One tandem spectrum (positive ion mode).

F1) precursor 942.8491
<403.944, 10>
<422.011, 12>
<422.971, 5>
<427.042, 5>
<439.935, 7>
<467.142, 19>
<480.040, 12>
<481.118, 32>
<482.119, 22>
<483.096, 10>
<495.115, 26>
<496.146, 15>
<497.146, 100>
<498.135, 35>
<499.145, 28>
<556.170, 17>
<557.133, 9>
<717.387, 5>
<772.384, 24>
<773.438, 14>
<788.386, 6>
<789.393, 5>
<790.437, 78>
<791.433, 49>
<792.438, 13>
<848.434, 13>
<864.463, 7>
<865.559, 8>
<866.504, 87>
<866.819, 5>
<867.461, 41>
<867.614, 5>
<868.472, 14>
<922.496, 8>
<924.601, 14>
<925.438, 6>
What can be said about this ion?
Ion formula probably C60H112NO6+. Some main peaks are unassigned, so the spectrum may be mixed. RT 379 s.

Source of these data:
Sample origin: Fungi
Mass spectrometer: amaZon X
Preparation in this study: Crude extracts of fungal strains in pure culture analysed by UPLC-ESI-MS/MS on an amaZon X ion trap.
Setting: root endosphere isolate
Material: crude extract of pure fungal culture
Method: UPLC-ESI-MS/MS, amaZon X
Data set: Metabolomics-based chemotaxonomy of root endophytic fungi - UPLC-ESI-MS/MS dataset
Tags: Endophytes, Fungi
Accession: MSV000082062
